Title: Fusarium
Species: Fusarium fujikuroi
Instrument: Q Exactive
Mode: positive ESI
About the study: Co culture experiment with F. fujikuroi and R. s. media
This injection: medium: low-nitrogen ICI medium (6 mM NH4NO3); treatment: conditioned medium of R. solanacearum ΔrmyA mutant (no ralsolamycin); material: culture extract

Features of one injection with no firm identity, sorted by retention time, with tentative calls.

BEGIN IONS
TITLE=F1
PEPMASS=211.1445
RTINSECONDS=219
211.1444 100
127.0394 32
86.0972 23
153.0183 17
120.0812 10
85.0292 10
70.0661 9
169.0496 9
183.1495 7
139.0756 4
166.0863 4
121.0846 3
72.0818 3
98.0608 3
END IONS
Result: Composition C11H19N2O2+; not identified further. This scan alone may not settle the call.
Peaks:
  70.0661: C4H8N+
  72.0818: C4H10N+
  85.0292: C4H5O2+
  86.0972: C5H12N+
  98.0608: C5H8NO+
  120.0812: C8H10N+
  139.0756: C8H11O2+
  166.0863: C9H12NO2+
  183.1495: C10H19N2O+
  211.1444: C11H19N2O2+ (precursor)

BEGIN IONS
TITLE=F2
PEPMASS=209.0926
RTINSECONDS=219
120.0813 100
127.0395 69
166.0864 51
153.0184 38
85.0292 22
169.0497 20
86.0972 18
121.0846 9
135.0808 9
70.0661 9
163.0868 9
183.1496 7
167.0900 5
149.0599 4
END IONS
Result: Tentative composition C10H13N2O3+.
Ranked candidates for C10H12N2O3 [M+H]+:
  0.19 N-carbamoylphenylalanine, NC(=O)NC(Cc1ccccc1)C(=O)O
  0.81 other
Peaks:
  70.0661: C4H8N+
  85.0292: C4H5O2+
  120.0813: C8H10N+
  127.0395: C6H7O3+
  135.0808: C9H11O+
  149.0599: C9H9O2+
  163.0868: C9H11N2O+
  166.0864: C9H12NO2+

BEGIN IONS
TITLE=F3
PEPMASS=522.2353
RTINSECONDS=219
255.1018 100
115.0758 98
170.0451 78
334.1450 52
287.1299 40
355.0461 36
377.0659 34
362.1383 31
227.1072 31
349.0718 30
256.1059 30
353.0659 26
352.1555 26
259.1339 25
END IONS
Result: By mass alone: 115.0758 C6H11O2+.

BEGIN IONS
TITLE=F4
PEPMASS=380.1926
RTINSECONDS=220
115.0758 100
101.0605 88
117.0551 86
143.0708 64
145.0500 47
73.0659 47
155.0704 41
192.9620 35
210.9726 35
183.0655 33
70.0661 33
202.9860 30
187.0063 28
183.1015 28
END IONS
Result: By mass alone: 143.0708 C7H11O3+, 117.0551 C5H9O3+, 115.0758 C6H11O2+, 101.0605 C5H9O2+, 70.0661 C4H8N+. Commonly read as 70.0661 (proline immonium), though other structures fit. Candidate ion formulas, none certain: C16H30NO9+ (70% of fragment height).

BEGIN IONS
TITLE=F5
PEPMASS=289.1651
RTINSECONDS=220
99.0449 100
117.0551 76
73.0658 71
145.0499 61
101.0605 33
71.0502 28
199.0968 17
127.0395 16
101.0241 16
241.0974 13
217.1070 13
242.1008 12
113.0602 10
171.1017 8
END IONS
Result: Tentative composition C14H25O6+.
Peaks:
  71.0502: C4H7O+
  73.0658: C4H9O+
  99.0449: C5H7O2+
  101.0241: C4H5O3+
  101.0605: C5H9O2+
  113.0602: C6H9O2+
  117.0551: C5H9O3+
  127.0395: C6H7O3+
  145.0499: C6H9O4+
  171.1017: C9H15O3+
  199.0968: C10H15O4+
  217.1070: C10H17O5+

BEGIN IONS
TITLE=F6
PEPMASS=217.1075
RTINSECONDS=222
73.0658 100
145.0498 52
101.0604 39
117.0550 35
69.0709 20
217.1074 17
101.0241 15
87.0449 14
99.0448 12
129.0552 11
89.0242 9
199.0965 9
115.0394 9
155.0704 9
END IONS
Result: Tentative composition C10H17O5+. The call may need more than this one scan.
Peaks:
  69.0709: C5H9+
  73.0658: C4H9O+
  87.0449: C4H7O2+
  89.0242: C3H5O3+
  99.0448: C5H7O2+
  101.0241: C4H5O3+
  101.0604: C5H9O2+
  115.0394: C5H7O3+
  117.0550: C5H9O3+
  129.0552: C6H9O3+
  145.0498: C6H9O4+
  155.0704: C8H11O3+
  199.0965: C10H15O4+
  217.1074: C10H17O5+ (precursor)

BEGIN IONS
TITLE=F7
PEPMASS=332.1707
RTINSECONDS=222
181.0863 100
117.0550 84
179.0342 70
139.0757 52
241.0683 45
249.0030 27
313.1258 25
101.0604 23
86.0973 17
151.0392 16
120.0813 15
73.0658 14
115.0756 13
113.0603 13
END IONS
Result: By mass alone: 120.0813 C8H10N+, 117.0550 C5H9O3+, 115.0756 C6H11O2+, 113.0603 C6H9O2+, 101.0604 C5H9O2+, 86.0973 C5H12N+, 73.0658 C4H9O+. Commonly read as 120.0813 (phenylalanine immonium), 86.0973 (leucine or isoleucine immonium), though other structures fit.

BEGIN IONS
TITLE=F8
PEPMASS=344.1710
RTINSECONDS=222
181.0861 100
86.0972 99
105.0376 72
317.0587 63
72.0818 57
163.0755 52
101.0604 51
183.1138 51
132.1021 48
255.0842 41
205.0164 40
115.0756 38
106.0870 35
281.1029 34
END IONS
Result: By mass alone: 115.0756 C6H11O2+, 106.0870 C4H12NO2+, 101.0604 C5H9O2+, 86.0972 C5H12N+. Commonly read as 86.0972 (leucine or isoleucine immonium), though other structures fit.

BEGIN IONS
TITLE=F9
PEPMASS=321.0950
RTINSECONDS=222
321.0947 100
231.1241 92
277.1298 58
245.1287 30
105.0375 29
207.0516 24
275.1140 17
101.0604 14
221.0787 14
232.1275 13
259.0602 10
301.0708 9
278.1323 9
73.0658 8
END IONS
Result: Composition C14H18NaO7+; not identified further. This ion alone may not settle the call. Much of the strong signal is not assigned to this ion.

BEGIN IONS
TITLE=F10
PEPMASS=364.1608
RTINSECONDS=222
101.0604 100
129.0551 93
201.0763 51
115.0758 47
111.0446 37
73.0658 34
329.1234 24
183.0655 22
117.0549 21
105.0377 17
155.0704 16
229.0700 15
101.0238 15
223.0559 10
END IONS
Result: By mass alone: 129.0551 C6H9O3+, 117.0549 C5H9O3+, 115.0758 C6H11O2+, 111.0446 C6H7O2+, 101.0604 C5H9O2+, 101.0238 C4H5O3+, 73.0658 C4H9O+.

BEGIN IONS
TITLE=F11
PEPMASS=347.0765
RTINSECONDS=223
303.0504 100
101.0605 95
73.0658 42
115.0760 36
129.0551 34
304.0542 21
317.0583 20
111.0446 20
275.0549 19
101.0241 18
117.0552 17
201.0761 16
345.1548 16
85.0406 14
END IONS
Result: By mass alone: 129.0551 C6H9O3+, 117.0552 C5H9O3+, 115.0760 C6H11O2+, 111.0446 C6H7O2+, 101.0605 C5H9O2+, 101.0241 C4H5O3+, 85.0406 C3H5N2O+, 73.0658 C4H9O+. Candidate ion formulas, none certain: C10H15N6O6S+ (78% of fragment height).

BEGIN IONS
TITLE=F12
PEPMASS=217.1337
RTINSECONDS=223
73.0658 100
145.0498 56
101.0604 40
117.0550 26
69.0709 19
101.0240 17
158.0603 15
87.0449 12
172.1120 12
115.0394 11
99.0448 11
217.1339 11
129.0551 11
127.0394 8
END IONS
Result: Tentative composition C13H17N2O+. The call may need more than this one scan. Much of the strong signal is not assigned to this ion.

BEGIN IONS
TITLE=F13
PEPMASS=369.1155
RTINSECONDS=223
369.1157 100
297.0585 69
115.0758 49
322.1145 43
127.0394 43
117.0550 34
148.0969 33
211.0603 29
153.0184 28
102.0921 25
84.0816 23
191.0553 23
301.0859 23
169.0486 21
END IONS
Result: By mass alone: 148.0969 C6H14NO3+, 127.0394 C6H7O3+, 117.0550 C5H9O3+, 115.0758 C6H11O2+, 102.0921 C5H12NO+, 84.0816 C5H10N+. Commonly read as 84.0816 (lysine or pipecolate immonium), though other structures fit.

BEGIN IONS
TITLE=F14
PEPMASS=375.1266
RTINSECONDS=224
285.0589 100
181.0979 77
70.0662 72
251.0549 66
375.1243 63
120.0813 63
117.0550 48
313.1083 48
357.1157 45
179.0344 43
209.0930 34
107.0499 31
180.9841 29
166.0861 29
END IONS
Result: By mass alone: 120.0813 C8H10N+, 117.0550 C5H9O3+, 107.0499 C7H7O+. Commonly read as 120.0813 (phenylalanine immonium), though other structures fit.

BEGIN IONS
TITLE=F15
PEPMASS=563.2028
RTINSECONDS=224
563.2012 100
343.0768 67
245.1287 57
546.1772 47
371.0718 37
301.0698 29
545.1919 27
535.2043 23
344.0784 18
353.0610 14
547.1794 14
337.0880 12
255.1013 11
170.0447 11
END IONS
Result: Precursor loses NH3 to 546.1772.
